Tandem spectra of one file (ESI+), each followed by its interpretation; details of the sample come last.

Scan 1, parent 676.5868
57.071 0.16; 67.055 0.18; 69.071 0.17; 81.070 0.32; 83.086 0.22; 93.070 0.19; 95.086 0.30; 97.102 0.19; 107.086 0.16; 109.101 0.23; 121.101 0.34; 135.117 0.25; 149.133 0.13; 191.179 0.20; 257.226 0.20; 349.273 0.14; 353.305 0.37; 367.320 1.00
Composition C42H78NO5+; not identified further. Likely class: Glycerolipids. Confidence 0.97. It comes off at 1533 s.

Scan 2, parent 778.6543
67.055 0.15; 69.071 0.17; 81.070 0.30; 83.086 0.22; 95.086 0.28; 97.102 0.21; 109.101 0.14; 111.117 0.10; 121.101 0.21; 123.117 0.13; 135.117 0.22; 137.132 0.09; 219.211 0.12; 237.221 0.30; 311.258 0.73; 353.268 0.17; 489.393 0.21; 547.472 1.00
By mass alone: 135.117 C10H15+, 97.102 C7H13+, 95.086 C7H11+, 83.086 C6H11+, 81.070 C6H9+. It comes off at 1540 s.

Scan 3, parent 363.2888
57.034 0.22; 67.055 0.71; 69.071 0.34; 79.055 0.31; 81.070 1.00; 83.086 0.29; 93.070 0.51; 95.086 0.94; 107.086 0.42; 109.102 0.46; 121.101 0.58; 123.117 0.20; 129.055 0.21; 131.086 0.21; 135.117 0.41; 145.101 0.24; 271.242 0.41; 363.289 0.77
Fragments: 121.101 C9H13+, 95.086 C7H11+, 81.070 C6H9+, 67.055 C5H7+. Ion C23H39O3+, likely [M+H-H2O]+ of C23H40O4; structure open. Confidence 0.73. It comes off at 1543 s.

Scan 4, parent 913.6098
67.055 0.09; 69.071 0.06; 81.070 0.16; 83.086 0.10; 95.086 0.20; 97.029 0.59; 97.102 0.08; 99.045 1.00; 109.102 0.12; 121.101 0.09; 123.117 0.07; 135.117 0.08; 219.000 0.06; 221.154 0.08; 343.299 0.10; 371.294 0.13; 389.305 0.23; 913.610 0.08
By mass alone: 109.102 C8H13+, 99.045 C5H7O2+, 97.029 C5H5O2+, 95.086 C7H11+, 81.070 C6H9+. It comes off at 1533 s.

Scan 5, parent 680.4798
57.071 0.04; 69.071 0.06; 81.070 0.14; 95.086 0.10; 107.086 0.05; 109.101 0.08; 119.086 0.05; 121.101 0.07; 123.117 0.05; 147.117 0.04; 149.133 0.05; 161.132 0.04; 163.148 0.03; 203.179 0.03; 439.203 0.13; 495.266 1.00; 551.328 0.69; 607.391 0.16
Tentative composition C42H67NO4P+. Another ion of the same compound would help confirm this. Confidence 0.64. It comes off at 1517 s.

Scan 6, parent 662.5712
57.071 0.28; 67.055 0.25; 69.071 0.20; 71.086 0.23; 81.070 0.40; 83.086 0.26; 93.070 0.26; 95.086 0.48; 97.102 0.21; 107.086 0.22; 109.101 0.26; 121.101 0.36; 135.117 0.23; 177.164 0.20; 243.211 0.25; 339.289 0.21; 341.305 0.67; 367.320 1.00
Fragment formulas: 121.101 C9H13+, 95.086 C7H11+, 81.070 C6H9+. Composition C41H76NO5+; not identified further. Likely class: Glycerolipids. Confidence 1.00. It comes off at 1530 s.

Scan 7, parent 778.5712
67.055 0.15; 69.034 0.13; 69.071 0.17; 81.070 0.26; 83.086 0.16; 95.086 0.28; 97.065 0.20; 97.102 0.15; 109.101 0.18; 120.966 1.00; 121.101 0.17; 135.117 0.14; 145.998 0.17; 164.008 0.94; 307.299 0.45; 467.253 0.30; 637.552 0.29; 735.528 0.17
Composition C43H82NNaO7P+; not identified further. Likely class: Glycerophospholipids. Another ion of the same compound would help confirm this. Confidence 0.96. It comes off at 1527 s.

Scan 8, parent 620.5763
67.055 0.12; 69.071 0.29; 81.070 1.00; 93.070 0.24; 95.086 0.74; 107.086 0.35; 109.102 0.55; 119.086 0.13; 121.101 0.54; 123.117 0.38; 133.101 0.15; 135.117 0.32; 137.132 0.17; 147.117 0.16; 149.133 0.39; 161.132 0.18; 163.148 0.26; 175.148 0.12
Tentative composition C43H74NO+. Likely class: Prenol lipids. Confidence 0.76. It comes off at 1543 s.

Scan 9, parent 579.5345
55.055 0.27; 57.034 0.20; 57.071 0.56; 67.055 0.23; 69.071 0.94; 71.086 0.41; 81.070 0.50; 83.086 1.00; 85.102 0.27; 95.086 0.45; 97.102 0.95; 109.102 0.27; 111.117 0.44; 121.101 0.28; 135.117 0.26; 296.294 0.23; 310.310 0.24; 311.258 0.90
Fragment formulas: 97.102 C7H13+, 95.086 C7H11+, 83.086 C6H11+, 81.070 C6H9+, 69.071 C5H9+, 57.071 C4H9+. Tentative composition C37H71O4+. Confidence 0.55. It comes off at 1520 s.

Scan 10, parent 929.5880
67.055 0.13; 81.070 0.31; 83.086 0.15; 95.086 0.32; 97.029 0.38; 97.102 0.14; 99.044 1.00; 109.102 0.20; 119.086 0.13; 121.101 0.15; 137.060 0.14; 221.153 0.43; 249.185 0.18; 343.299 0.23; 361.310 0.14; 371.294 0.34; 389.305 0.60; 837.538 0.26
By mass alone: 109.102 C8H13+, 99.044 C5H7O2+, 97.029 C5H5O2+, 95.086 C7H11+, 81.070 C6H9+. It comes off at 1537 s.

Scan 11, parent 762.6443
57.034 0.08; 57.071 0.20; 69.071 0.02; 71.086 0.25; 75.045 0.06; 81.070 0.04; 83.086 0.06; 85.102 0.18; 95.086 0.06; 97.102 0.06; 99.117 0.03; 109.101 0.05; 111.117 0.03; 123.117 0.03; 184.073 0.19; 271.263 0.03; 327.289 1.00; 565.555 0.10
By mass alone: 97.102 C7H13+, 85.102 C6H13+, 71.086 C5H11+, 57.071 C4H9+, 57.034 C3H5O+. It comes off at 1514 s.

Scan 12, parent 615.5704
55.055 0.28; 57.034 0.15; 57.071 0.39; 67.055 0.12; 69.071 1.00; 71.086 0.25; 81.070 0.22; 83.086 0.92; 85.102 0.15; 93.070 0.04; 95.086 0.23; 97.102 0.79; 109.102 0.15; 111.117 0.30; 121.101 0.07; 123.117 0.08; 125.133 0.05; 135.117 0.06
Peaks explained: 83.086 C6H11+, 69.071 C5H9+. Tentative composition C41H75O3+. It comes off at 1550 s.

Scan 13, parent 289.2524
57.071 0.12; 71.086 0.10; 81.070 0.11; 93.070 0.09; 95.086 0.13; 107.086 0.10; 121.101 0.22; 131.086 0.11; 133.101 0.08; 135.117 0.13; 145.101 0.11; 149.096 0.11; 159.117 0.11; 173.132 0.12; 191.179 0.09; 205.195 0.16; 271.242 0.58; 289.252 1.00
Composition C20H33O+; not identified further. Likely class: Fatty Acyls. Confidence 1.00. It comes off at 1544 s.

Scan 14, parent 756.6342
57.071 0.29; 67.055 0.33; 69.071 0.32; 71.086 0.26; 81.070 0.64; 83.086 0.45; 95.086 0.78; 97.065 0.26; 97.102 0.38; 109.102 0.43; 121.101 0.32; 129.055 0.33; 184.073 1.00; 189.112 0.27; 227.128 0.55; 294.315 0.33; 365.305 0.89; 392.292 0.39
By mass alone: 109.102 C8H13+, 97.102 C7H13+, 95.086 C7H11+, 83.086 C6H11+, 81.070 C6H9+. It comes off at 1534 s.

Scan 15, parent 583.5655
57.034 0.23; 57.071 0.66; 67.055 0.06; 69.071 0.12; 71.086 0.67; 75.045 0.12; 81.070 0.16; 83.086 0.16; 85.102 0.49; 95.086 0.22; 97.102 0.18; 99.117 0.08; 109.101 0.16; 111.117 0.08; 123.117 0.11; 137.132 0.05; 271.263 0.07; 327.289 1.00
Peaks explained: 71.086 C5H11+, 57.071 C4H9+. Composition C37H75O4+; not identified further. Likely class: Glycerolipids. Confidence 1.00. It comes off at 1514 s.

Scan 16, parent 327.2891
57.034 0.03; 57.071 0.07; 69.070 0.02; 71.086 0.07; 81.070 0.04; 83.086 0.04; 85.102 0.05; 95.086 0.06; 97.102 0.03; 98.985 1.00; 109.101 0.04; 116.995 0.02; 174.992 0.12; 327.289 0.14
Fragment formulas: 95.086 C7H11+, 85.102 C6H13+, 71.086 C5H11+, 57.071 C4H9+. Ion C20H39O3+, likely [M+H]+ of C20H38O3; structure open. Much of the strong signal is not assigned to this ion. It comes off at 1513 s.

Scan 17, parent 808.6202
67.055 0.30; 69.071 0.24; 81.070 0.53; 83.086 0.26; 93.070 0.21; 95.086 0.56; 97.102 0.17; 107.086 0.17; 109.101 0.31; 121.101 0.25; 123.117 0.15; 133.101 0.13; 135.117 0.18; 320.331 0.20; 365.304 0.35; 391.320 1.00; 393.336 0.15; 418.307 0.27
By mass alone: 109.101 C8H13+, 95.086 C7H11+, 83.086 C6H11+, 81.070 C6H9+, 67.055 C5H7+. It comes off at 1530 s.

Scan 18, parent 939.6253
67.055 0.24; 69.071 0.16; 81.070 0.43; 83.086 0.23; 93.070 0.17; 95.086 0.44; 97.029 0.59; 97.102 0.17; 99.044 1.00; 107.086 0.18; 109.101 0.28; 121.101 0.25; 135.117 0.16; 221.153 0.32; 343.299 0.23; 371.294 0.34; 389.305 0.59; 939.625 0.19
By mass alone: 109.101 C8H13+, 99.044 C5H7O2+, 97.029 C5H5O2+, 95.086 C7H11+, 81.070 C6H9+. It comes off at 1530 s.

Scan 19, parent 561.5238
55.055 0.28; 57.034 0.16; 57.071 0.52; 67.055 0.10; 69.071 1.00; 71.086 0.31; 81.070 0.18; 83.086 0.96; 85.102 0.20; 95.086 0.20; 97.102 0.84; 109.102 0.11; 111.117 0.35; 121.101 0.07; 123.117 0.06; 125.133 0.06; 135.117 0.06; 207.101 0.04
Formula candidates: C37H69O3+ 0.88. Assuming C37H69O3+: fragment formulas: 97.102 C7H13+, 83.086 C6H11+, 69.071 C5H9+, 57.071 C4H9+. It comes off at 1521 s.

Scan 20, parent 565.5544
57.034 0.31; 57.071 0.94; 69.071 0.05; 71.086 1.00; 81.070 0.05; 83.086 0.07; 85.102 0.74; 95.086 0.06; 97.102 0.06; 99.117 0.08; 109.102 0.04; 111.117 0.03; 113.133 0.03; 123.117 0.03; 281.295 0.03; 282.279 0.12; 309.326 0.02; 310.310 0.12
Tentative composition C37H73O3+. Another ion of the same compound would help confirm this. Confidence 0.87. It comes off at 1513 s.

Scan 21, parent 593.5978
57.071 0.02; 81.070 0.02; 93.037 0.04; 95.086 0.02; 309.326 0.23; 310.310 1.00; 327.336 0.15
Composition C38H77N2O2+; not identified further. It comes off at 1537 s.

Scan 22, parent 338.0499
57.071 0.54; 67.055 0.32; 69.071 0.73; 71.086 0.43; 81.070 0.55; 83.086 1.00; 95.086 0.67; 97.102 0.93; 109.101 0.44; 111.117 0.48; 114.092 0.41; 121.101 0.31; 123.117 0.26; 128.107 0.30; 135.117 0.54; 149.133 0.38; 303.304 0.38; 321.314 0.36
By mass alone: 97.102 C7H13+, 95.086 C7H11+, 83.086 C6H11+, 81.070 C6H9+, 69.071 C5H9+. It comes off at 1517 s.

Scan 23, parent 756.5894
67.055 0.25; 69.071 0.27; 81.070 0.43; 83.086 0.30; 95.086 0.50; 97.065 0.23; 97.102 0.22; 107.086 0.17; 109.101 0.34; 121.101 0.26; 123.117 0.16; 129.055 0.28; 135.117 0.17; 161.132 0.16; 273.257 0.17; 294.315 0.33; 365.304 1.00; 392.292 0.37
Assigned ions: 109.101 C8H13+, 95.086 C7H11+, 83.086 C6H11+, 81.070 C6H9+. Composition C43H83NO7P+; not identified further. Likely class: Glycerophospholipids. Confidence 1.00. It comes off at 1523 s.

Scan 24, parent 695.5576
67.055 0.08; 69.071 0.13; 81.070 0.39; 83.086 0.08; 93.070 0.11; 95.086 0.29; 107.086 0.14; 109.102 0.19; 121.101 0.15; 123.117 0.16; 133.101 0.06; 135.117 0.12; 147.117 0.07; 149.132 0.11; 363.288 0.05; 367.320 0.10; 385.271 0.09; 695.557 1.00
Formula candidates: C40H75N2O7+ 0.22. By mass alone: 123.117 C9H15+, 121.101 C9H13+, 109.102 C8H13+, 95.086 C7H11+, 81.070 C6H9+. It comes off at 1547 s.

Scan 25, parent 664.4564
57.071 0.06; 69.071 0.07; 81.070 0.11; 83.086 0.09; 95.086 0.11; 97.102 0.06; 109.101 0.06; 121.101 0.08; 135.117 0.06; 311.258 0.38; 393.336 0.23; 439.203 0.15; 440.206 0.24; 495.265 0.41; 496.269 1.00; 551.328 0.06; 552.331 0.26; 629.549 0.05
Composition C42H64O4P+; not identified further. The selected precursor is its M+1 isotope peak. It comes off at 1527 s.

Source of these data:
Study organism: Bathymodiolus antarcticus|1684310
Instrument: Q Exactive
Preparation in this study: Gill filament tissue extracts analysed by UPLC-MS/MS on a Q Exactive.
Study design: Spatial metabolomics of deep-sea mussel gill tissue hosting intracellular symbiotic bacteria. The UPLC-MS/MS assay profiles gill filament extracts from several Bathymodiolus and related mussel species, alongside blanks.
Material: gill filament
Study: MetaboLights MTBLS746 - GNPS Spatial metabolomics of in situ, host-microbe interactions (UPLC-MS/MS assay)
Tags: GNPS Metabolomics MetaboLights
MassIVE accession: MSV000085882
